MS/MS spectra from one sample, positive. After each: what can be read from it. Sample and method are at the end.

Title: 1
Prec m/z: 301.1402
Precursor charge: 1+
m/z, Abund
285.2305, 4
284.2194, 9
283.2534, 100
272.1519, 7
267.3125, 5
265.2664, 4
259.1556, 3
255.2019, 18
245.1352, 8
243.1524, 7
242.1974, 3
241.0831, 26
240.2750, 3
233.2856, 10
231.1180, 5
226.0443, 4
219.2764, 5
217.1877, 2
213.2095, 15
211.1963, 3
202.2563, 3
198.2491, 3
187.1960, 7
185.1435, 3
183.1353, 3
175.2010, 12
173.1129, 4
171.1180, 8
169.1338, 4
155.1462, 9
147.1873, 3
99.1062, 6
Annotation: Best ion formula, uncertain: C16H22NaO4+. A better scan would help confirm this. Much of the strong signal is not assigned to this ion. It comes off at 1436 s.

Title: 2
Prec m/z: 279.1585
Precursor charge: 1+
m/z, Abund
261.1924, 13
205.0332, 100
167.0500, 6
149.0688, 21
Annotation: Composition C16H23O4+; not identified further. A better scan would help confirm this. Much of the strong signal is not assigned to this ion. It comes off at 1439 s.

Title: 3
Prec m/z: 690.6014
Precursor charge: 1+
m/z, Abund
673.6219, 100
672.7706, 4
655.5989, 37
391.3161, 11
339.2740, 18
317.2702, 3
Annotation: Composition C43H80NO5+; not identified further. A better scan would help confirm this. Much of the strong signal is not assigned to this ion. It comes off at 1440 s.

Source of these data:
Sample origin: Homo sapiens
Acquired on: LTQ Orbitrap Velos
Study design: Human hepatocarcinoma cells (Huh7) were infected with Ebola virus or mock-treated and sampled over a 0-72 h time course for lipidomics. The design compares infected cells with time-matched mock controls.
Material: hepatocarcinoma cell line cells
Extract: chloroform/methanol lipid phase (MPLEx)
Time: 48 h
Treatment: Ebola virus infection
Method: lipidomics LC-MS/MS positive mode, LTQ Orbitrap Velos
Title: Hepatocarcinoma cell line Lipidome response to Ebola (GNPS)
